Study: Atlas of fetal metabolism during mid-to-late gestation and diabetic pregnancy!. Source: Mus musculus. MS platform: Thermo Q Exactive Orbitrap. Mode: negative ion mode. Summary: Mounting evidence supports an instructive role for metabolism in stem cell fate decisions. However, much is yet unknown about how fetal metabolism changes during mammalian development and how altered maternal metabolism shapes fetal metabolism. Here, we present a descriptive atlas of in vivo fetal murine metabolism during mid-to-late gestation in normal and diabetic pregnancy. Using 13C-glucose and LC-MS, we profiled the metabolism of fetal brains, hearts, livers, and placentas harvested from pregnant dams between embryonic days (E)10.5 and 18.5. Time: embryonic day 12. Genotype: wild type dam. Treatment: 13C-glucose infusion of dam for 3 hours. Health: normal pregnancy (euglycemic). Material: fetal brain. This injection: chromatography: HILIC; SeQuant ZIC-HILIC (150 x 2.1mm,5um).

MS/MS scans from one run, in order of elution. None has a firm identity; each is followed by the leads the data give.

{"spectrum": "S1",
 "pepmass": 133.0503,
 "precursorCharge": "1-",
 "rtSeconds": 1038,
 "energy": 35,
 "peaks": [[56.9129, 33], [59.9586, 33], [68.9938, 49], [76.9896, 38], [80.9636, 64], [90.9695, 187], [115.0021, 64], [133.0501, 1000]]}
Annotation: The ion is C5H9O4-. This scan alone may not settle the call.

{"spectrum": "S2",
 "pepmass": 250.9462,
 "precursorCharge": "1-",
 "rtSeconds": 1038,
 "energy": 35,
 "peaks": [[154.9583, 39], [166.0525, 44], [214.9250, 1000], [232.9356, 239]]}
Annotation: Reads as inorganic or metal-containing ion. (p = 0.80)

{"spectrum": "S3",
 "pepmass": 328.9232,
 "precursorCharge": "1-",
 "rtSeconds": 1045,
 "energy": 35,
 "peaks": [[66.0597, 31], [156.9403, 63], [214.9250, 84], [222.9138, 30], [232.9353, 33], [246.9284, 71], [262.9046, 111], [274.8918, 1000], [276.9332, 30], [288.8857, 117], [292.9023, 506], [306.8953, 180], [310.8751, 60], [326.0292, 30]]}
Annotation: Reads as inorganic or metal-containing ion. (p = 0.80)

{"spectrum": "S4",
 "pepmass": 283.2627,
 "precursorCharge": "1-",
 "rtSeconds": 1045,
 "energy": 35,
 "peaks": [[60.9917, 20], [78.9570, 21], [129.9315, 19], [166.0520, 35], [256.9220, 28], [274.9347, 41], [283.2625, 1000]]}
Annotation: Best ion formula, uncertain: C18H35O2-.

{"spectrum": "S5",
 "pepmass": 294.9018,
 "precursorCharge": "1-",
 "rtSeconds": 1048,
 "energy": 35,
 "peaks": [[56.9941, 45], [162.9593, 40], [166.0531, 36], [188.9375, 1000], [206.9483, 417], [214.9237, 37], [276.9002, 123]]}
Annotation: Reads as inorganic or metal-containing ion. (p = 0.80)

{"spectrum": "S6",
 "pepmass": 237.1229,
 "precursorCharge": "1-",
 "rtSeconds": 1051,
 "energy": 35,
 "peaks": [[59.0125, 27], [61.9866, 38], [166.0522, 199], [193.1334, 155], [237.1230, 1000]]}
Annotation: Best ion formula, uncertain: C12H17N2O3-. This scan alone may not settle the call.

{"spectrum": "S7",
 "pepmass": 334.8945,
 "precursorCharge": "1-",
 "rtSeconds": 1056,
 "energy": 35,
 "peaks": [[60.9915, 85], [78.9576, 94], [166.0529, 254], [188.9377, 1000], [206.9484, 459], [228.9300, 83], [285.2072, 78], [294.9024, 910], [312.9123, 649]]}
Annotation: Reads as inorganic or metal-containing ion. (p = 0.80)

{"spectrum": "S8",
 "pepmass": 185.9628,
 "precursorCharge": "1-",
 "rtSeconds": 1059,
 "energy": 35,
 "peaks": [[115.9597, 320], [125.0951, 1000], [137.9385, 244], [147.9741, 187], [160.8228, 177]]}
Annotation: Reads as inorganic or metal-containing ion. (p = 0.65)

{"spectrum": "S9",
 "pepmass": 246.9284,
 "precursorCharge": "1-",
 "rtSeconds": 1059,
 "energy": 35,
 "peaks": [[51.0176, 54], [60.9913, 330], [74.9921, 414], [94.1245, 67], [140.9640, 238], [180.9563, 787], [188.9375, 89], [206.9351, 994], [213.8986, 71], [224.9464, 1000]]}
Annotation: Reads as inorganic or metal-containing ion. (p = 0.80)

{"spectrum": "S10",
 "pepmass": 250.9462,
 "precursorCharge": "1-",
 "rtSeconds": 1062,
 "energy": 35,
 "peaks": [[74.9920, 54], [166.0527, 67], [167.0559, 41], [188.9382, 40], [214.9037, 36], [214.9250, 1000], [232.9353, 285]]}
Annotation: Reads as inorganic or metal-containing ion. (p = 0.80)

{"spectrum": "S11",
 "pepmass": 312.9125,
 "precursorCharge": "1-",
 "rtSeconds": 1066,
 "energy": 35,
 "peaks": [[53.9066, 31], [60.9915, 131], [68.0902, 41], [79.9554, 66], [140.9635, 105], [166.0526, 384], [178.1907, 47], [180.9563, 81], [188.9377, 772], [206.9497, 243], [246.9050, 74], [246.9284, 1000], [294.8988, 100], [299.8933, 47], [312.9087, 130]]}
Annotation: Reads as inorganic or metal-containing ion. (p = 0.80)

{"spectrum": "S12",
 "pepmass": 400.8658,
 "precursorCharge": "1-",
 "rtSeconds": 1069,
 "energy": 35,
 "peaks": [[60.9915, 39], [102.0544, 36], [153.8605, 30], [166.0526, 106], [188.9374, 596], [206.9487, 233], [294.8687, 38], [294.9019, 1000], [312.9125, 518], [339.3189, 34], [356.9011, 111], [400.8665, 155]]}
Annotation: Reads as inorganic or metal-containing ion. (p = 0.80)

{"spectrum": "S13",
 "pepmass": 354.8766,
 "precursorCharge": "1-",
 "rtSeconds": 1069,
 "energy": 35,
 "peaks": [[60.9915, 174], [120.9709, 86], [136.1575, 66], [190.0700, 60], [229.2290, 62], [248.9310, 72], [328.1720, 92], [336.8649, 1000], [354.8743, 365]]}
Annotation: Reads as inorganic or metal-containing ion. This scan alone may not settle the call. (p = 0.78)

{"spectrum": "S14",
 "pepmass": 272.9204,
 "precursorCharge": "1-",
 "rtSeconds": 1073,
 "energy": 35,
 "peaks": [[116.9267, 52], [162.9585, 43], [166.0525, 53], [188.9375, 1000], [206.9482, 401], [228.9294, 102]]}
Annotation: Reads as inorganic or metal-containing ion. (p = 0.80)

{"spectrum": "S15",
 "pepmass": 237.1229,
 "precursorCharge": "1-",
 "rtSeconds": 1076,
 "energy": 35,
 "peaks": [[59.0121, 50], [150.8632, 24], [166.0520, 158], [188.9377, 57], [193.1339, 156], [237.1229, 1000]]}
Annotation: Best ion formula, uncertain: C12H17N2O3-. This scan alone may not settle the call.
